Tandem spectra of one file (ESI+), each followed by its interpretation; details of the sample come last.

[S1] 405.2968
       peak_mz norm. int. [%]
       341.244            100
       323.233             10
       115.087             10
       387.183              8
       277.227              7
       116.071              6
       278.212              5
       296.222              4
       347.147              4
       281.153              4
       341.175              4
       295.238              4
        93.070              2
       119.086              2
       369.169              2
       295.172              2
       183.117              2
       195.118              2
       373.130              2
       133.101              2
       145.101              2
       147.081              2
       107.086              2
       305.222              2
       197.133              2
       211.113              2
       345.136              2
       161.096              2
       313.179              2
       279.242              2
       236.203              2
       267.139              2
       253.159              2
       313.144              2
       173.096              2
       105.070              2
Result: By mass alone: 116.071 C5H10NO2+, 115.087 C5H11N2O+. tR 6.2 min.

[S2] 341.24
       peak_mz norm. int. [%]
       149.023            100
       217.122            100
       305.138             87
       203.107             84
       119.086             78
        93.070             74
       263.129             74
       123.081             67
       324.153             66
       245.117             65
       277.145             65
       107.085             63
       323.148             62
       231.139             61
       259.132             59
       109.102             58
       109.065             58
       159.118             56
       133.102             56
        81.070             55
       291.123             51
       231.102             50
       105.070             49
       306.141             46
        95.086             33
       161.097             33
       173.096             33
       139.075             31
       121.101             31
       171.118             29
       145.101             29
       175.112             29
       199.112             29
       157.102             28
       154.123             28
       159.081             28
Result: By mass alone: 133.102 C10H13+, 123.081 C8H11O+, 121.101 C9H13+, 119.086 C9H11+, 109.102 C8H13+, 109.065 C7H9O+, 107.085 C8H11+, 105.070 C8H9+, 95.086 C7H11+, 93.070 C7H9+, 81.070 C6H9+. tR 6.2 min.

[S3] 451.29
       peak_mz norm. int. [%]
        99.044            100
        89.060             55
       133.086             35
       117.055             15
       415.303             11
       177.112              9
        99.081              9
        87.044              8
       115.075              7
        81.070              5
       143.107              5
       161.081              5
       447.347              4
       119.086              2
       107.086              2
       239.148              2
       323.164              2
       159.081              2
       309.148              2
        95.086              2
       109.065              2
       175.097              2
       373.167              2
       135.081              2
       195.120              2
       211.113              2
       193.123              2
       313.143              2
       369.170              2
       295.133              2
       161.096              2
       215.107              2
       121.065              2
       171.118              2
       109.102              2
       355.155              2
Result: By mass alone: 133.086 C6H13O3+, 117.055 C5H9O3+, 115.075 C6H11O2+, 99.081 C6H11O+, 99.044 C5H7O2+, 89.060 C4H9O2+, 87.044 C4H7O2+, 81.070 C6H9+. Possible markers: 133.086 (polyethylene glycol unit), 89.060 (polyethylene glycol unit). tR 6.3 min.

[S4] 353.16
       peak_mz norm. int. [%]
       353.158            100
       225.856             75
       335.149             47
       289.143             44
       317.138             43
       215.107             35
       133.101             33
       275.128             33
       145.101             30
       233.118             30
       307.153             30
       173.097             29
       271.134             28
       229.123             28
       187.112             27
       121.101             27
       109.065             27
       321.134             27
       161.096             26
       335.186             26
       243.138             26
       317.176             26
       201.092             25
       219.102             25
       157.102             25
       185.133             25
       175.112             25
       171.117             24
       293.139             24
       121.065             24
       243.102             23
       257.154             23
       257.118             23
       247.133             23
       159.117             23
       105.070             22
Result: By mass alone: 171.117 C13H15+, 159.117 C12H15+, 157.102 C12H13+, 145.101 C11H13+, 133.101 C10H13+, 121.101 C9H13+, 121.065 C8H9O+, 109.065 C7H9O+, 105.070 C8H9+. tR 6.3 min.

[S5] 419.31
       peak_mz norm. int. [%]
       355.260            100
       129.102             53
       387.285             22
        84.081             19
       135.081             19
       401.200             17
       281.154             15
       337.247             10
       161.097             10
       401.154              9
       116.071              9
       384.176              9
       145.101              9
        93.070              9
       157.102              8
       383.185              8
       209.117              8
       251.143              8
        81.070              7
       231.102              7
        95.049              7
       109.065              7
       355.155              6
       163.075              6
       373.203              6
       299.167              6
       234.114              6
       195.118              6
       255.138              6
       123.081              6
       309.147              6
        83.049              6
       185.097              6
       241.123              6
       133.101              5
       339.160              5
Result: By mass alone: 157.102 C12H13+, 145.101 C11H13+, 135.081 C9H11O+, 133.101 C10H13+, 129.102 C6H13N2O+, 116.071 C5H10NO2+, 109.065 C7H9O+, 95.049 C6H7O+, 93.070 C7H9+, 84.081 C5H10N+, 83.049 C5H7O+, 81.070 C6H9+. Possible markers: 84.081 (lysine or pipecolate immonium). tR 6.3 min.

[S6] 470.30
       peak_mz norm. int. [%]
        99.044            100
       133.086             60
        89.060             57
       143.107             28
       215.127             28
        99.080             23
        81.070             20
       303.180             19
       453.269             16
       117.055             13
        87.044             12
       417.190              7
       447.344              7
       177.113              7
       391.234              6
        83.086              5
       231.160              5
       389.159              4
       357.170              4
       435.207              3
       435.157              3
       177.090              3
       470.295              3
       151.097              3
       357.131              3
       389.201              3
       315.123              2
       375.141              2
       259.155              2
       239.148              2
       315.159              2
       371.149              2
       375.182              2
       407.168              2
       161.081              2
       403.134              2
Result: By mass alone: 143.107 C8H15O2+, 133.086 C6H13O3+, 117.055 C5H9O3+, 99.080 C6H11O+, 99.044 C5H7O2+, 89.060 C4H9O2+, 87.044 C4H7O2+, 83.086 C6H11+, 81.070 C6H9+. Possible markers: 133.086 (polyethylene glycol unit), 89.060 (polyethylene glycol unit). tR 6.3 min.

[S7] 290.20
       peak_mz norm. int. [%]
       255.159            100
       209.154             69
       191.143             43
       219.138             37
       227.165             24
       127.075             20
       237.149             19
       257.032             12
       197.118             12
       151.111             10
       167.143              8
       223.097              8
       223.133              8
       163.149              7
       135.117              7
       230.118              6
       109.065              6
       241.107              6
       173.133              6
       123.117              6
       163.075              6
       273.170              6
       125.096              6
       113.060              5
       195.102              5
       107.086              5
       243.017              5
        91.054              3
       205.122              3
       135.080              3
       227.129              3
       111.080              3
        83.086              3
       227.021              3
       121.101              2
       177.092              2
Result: By mass alone: 167.143 C11H19O+, 125.096 C8H13O+, 123.117 C9H15+. tR 6.3 min.

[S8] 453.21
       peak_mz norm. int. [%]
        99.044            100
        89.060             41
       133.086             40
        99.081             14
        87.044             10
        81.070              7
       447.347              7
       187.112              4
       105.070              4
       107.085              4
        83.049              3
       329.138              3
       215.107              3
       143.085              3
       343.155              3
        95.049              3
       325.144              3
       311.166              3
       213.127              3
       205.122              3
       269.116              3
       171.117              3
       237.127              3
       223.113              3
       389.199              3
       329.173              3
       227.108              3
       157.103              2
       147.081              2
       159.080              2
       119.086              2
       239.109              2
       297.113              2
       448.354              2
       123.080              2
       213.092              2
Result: By mass alone: 133.086 C6H13O3+, 99.081 C6H11O+, 99.044 C5H7O2+, 89.060 C4H9O2+, 87.044 C4H7O2+, 81.070 C6H9+. Possible markers: 133.086 (polyethylene glycol unit), 89.060 (polyethylene glycol unit). tR 6.4 min.

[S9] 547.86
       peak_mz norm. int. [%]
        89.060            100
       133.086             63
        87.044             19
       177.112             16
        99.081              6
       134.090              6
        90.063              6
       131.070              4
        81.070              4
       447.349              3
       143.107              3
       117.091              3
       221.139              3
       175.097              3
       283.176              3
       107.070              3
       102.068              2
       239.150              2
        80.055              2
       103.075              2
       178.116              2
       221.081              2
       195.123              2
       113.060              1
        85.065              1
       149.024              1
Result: By mass alone: 133.086 C6H13O3+, 99.081 C6H11O+, 89.060 C4H9O2+, 87.044 C4H7O2+. Possible markers: 133.086 (polyethylene glycol unit), 89.060 (polyethylene glycol unit). tR 6.4 min.

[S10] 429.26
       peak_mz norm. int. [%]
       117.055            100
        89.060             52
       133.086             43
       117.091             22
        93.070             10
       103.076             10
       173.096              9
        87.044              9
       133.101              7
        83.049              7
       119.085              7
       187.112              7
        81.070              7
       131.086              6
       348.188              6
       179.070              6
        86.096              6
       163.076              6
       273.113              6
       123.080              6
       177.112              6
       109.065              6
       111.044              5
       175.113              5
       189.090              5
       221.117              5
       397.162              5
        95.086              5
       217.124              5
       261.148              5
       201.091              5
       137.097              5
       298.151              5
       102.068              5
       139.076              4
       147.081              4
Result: By mass alone: 133.101 C10H13+, 133.086 C6H13O3+, 131.086 C10H11+, 117.091 C6H13O2+, 117.055 C5H9O3+, 111.044 C6H7O2+, 109.065 C7H9O+, 103.076 C5H11O2+, 95.086 C7H11+, 93.070 C7H9+, 89.060 C4H9O2+, 87.044 C4H7O2+, 86.096 C5H12N+, 83.049 C5H7O+, 81.070 C6H9+. Possible markers: 133.086 (polyethylene glycol unit), 89.060 (polyethylene glycol unit). tR 6.4 min.

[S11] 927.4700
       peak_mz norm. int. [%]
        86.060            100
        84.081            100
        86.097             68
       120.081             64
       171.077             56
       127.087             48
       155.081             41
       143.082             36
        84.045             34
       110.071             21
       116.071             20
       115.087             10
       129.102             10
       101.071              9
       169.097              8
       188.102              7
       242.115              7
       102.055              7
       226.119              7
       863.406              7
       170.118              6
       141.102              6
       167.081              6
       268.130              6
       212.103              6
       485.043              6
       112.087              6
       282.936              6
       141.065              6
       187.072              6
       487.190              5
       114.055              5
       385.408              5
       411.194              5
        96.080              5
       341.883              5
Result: By mass alone: 171.077 C7H11N2O3+, 170.118 C9H16NO2+, 167.081 C8H11N2O2+, 155.081 C7H11N2O2+, 143.082 C6H11N2O2+, 141.102 C7H13N2O+, 129.102 C6H13N2O+, 127.087 C6H11N2O+, 120.081 C8H10N+, 116.071 C5H10NO2+, 115.087 C5H11N2O+, 114.055 C5H8NO2+, 112.087 C5H10N3+, 110.071 C5H8N3+, 102.055 C4H8NO2+, 101.071 C4H9N2O+, 96.080 C6H10N+, 86.097 C5H12N+, 86.060 C4H8NO+, 84.081 C5H10N+, 84.045 C4H6NO+. Possible markers: 120.081 (phenylalanine immonium), 110.071 (histidine immonium), 86.097 (leucine or isoleucine immonium). tR 6.4 min.

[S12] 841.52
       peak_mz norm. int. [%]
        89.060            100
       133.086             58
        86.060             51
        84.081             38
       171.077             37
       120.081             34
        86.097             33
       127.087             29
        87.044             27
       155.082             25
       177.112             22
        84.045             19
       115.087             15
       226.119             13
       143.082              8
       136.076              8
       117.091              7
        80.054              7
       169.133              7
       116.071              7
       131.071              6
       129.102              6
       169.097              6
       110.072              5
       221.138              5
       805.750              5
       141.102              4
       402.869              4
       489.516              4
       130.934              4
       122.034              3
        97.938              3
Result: By mass alone: 171.077 C7H11N2O3+, 169.133 C9H17N2O+, 169.097 C8H13N2O2+, 155.082 C7H11N2O2+, 143.082 C6H11N2O2+, 136.076 C8H10NO+, 133.086 C6H13O3+, 131.071 C6H11O3+, 127.087 C6H11N2O+, 120.081 C8H10N+, 117.091 C6H13O2+, 116.071 C5H10NO2+, 115.087 C5H11N2O+, 110.072 C5H8N3+, 89.060 C4H9O2+, 87.044 C4H7O2+, 86.097 C5H12N+, 86.060 C4H8NO+, 84.081 C5H10N+, 84.045 C4H6NO+. Possible markers: 133.086 (polyethylene glycol unit), 120.081 (phenylalanine immonium), 89.060 (polyethylene glycol unit). tR 6.4 min.

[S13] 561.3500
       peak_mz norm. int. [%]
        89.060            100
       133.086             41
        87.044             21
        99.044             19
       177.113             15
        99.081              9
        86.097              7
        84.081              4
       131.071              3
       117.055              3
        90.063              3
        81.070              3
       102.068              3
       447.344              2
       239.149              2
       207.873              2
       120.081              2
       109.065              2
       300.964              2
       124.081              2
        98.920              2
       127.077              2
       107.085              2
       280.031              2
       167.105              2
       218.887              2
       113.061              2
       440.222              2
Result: By mass alone: 133.086 C6H13O3+, 99.081 C6H11O+, 99.044 C5H7O2+, 89.060 C4H9O2+, 87.044 C4H7O2+, 86.097 C5H12N+. Possible markers: 133.086 (polyethylene glycol unit), 89.060 (polyethylene glycol unit). tR 6.4 min.

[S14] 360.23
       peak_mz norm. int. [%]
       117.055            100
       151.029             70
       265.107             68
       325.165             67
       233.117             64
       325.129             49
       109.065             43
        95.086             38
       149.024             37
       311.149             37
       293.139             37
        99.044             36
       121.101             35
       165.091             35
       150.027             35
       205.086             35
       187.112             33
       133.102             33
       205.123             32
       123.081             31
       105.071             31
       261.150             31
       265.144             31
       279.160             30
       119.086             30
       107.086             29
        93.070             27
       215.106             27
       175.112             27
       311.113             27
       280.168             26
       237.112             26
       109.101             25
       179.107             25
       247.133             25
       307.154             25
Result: By mass alone: 133.102 C10H13+, 123.081 C8H11O+, 121.101 C9H13+, 119.086 C9H11+, 117.055 C5H9O3+, 109.101 C8H13+, 109.065 C7H9O+, 107.086 C8H11+, 99.044 C5H7O2+, 95.086 C7H11+, 93.070 C7H9+. tR 6.5 min.

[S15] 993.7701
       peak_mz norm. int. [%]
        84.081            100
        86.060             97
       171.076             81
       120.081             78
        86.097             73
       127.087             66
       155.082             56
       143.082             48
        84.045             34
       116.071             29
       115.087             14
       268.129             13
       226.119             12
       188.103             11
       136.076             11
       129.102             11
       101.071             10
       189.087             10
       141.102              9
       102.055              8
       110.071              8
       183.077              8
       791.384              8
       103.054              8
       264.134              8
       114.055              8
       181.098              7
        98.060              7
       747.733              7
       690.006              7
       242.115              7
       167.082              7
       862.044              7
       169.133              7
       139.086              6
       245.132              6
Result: By mass alone: 171.076 C7H11N2O3+, 167.082 C8H11N2O2+, 155.082 C7H11N2O2+, 143.082 C6H11N2O2+, 141.102 C7H13N2O+, 136.076 C8H10NO+, 129.102 C6H13N2O+, 127.087 C6H11N2O+, 120.081 C8H10N+, 116.071 C5H10NO2+, 115.087 C5H11N2O+, 114.055 C5H8NO2+, 110.071 C5H8N3+, 103.054 C8H7+, 102.055 C4H8NO2+, 101.071 C4H9N2O+, 98.060 C5H8NO+, 86.097 C5H12N+, 86.060 C4H8NO+, 84.081 C5H10N+, 84.045 C4H6NO+. Possible markers: 120.081 (phenylalanine immonium), 86.097 (leucine or isoleucine immonium), 84.081 (lysine or pipecolate immonium). tR 6.5 min.

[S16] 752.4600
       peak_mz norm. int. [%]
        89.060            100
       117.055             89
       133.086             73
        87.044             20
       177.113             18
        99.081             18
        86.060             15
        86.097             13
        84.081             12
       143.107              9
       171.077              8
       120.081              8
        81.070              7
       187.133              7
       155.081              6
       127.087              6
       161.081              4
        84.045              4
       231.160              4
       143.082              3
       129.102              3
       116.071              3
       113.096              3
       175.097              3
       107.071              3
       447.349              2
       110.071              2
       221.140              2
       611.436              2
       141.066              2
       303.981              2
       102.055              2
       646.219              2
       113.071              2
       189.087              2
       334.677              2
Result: By mass alone: 171.077 C7H11N2O3+, 155.081 C7H11N2O2+, 143.107 C8H15O2+, 133.086 C6H13O3+, 127.087 C6H11N2O+, 120.081 C8H10N+, 117.055 C5H9O3+, 99.081 C6H11O+, 89.060 C4H9O2+, 87.044 C4H7O2+, 86.097 C5H12N+, 86.060 C4H8NO+, 84.081 C5H10N+, 81.070 C6H9+. Possible markers: 133.086 (polyethylene glycol unit), 89.060 (polyethylene glycol unit). tR 6.5 min.

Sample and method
Source given for the study: environmental samples
Mass spectrometer: Q Exactive
Study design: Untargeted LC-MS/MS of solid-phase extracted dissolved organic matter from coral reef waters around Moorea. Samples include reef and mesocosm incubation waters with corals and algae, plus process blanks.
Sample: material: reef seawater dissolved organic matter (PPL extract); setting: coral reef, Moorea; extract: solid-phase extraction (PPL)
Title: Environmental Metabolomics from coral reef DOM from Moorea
